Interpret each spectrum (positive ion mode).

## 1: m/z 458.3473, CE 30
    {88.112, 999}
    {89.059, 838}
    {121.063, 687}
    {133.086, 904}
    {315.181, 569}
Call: The ion is C25H48NO6+. Likely class: Benzene and substituted derivatives. This scan alone may not settle the call. Confidence 0.98. The spectrum may be mixed. RT = 2.7 min

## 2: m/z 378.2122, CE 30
    {57.033, 378} <C3H5O+>
    {59.049, 358} <C3H7O+>
    {71.049, 339} <C4H7O+>
    {74.096, 313}
    {95.086, 437} <C7H11+>
    {97.065, 999} <C6H9O+>
    {99.044, 865} <C5H7O2+>
    {113.059, 320} <C6H9O2+>
    {142.099, 307}
    {254.998, 335}
Call: The ion is C17H32NO8+. This scan alone may not settle the call. Confidence 0.96. RT = 2.8 min

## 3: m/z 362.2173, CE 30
    {57.033, 515} <C3H5O+>
    {62.083, 379}
    {67.904, 356}
    {69.070, 490} <C5H9+>
    {97.065, 999} <C6H9O+>
    {99.044, 860} <C5H7O2+>
    {101.059, 573} <C5H9O2+>
    {113.060, 794} <C6H9O2+>
    {119.070, 383} <C5H11O3+>
    {162.813, 380}
    {336.651, 370}
Call: The ion is C17H32NO7+. This scan alone may not settle the call. Confidence 0.95. RT = 2.8 min

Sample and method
Instrument: Thermo Orbitrap ID-X Tribrid
Study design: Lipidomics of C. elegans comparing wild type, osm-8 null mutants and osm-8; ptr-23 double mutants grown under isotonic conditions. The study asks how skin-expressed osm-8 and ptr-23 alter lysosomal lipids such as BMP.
Run type: pooled QC
Method: positive mode lipidomics, C18
Run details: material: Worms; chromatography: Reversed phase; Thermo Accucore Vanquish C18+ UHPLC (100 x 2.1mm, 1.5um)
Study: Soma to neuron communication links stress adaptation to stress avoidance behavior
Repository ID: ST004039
